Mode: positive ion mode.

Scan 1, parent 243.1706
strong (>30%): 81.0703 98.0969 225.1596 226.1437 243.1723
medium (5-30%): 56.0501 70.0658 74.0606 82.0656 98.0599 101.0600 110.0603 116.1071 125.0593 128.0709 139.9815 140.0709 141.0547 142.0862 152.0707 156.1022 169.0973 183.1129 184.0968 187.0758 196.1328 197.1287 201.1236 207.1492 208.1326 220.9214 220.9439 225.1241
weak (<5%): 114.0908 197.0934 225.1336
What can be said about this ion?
Losses from the precursor: NH3 to 226.1437, H2O to 225.1596, C3H6 to 201.1236, C3H9N to 184.0968. Tentative composition C12H23N2O3+. This scan alone may not settle the call. RT = 64 s

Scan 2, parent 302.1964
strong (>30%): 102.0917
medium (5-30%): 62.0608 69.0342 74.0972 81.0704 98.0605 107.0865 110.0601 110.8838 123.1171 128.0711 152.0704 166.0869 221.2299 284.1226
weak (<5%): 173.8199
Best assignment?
Tentatively CC1(C)CC(OC(=O)CCC(=O)O)CC(C)(C)N1CCO (C15H27NO5, [M+H]+). RT = 83 s.
Structure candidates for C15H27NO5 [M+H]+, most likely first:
- CC1(C)CC(OC(=O)CCC(=O)O)CC(C)(C)N1CCO, p=0.66
- other, p=0.34

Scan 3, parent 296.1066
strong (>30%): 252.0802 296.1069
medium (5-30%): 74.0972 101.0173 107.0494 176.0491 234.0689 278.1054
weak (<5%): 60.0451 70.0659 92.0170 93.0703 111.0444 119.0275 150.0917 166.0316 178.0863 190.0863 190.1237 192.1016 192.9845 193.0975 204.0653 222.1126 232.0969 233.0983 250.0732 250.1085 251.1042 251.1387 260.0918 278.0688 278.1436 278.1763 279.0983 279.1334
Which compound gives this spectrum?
Fragments with one fitting formula: 107.0494 C7H7O+. Formula candidates: C13H18N3O3S+ (54% of fragment height). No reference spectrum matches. RT = 82 s

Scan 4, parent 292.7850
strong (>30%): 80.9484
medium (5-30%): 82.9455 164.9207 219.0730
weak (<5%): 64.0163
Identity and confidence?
Reads as inorganic or metal-containing ion. RT = 44 s

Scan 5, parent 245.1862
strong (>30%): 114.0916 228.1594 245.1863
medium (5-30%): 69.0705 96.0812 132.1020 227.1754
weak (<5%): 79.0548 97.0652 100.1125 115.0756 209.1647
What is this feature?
Losses from the precursor: NH3 to 228.1594, H2O to 227.1754. Tentatively N-(6-aminohexanoyl)-6-aminohexanoic acid, NCCCCCC(=O)NCCCCCC(=O)O (C12H24N2O3, [M+H]+). Class: Fatty Acyls. RT = 82 s.
Structure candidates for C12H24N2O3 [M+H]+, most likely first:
- N-(6-aminohexanoyl)-6-aminohexanoic acid, NCCCCCC(=O)NCCCCCC(=O)O, p=0.59
- other, p=0.41

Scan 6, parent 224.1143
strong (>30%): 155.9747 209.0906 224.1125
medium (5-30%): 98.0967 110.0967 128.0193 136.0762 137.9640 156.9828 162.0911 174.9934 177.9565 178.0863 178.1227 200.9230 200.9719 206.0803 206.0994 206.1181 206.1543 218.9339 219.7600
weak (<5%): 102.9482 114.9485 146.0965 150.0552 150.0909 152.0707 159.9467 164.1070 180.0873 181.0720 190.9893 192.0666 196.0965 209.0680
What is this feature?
Tentative composition C9H14N5O2+. This scan alone may not settle the call. RT = 69 s

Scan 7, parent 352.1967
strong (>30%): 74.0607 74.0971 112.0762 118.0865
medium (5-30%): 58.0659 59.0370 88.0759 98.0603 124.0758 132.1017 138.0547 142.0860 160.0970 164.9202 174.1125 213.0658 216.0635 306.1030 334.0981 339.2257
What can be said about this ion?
C15H30NO8+; most likely C15H29NO8 as [M+H]+. No structure assigned. This scan alone may not settle the call. RT = 67 s

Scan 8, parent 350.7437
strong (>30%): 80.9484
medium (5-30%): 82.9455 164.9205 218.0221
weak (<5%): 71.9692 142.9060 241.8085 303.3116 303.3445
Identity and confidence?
Reads as inorganic or metal-containing ion. RT = 44 s

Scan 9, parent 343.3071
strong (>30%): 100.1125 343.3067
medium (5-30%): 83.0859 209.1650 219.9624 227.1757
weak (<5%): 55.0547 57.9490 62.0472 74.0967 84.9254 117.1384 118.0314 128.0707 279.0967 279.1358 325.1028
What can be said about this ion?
[M+H]+ of C18H38N4O2; a weak lead is N,N'-bis(6-aminohexyl)hexanediamide, NCCCCCCNC(=O)CCCCC(=O)NCCCCCCN or something close to it. RT = 57 s.
Structure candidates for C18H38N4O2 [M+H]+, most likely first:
- N,N'-bis(6-aminohexyl)hexanediamide, NCCCCCCNC(=O)CCCCC(=O)NCCCCCCN, p=0.48
- other, p=0.52

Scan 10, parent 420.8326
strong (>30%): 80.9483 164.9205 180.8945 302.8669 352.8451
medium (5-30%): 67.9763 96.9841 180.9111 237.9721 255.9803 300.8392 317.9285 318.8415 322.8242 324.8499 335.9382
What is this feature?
Reads as inorganic or metal-containing ion. RT = 48 s

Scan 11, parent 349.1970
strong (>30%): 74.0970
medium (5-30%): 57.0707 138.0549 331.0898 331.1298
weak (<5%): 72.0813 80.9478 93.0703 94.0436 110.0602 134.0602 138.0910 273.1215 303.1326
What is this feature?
Fragments with one fitting formula: 138.0549 C7H8NO2+, 74.0970 C4H12N+. Formula candidates: C15H29N2O7+ (63% of fragment height). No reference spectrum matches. RT = 74 s

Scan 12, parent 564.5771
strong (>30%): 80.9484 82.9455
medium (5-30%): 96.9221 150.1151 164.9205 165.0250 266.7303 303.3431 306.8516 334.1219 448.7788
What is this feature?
Reads as inorganic or metal-containing ion. RT = 43 s

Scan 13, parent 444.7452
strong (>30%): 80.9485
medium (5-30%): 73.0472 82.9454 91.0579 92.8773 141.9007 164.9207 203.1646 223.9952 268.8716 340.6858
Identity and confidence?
Reads as inorganic or metal-containing ion. RT = 44 s

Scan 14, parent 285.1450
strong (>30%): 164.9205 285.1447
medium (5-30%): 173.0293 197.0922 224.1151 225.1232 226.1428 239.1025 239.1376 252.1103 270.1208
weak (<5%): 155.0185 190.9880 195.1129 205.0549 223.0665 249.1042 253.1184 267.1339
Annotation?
Tentative composition C13H21N2O5+. RT = 49 s

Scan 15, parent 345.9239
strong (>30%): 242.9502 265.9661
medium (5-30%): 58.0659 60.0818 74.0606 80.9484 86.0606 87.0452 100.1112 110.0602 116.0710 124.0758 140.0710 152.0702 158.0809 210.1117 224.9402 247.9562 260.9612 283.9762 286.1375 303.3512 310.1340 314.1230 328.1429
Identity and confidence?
Reads as inorganic or metal-containing ion. This scan alone may not settle the call. RT = 49 s

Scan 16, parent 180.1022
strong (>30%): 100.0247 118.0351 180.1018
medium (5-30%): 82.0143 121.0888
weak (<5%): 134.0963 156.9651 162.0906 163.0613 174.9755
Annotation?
Tentative composition C10H14NO2+. Possibly formed in the source. RT = 50 s

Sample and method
Source given for the study: environmental samples
MS platform: Q Exactive
Study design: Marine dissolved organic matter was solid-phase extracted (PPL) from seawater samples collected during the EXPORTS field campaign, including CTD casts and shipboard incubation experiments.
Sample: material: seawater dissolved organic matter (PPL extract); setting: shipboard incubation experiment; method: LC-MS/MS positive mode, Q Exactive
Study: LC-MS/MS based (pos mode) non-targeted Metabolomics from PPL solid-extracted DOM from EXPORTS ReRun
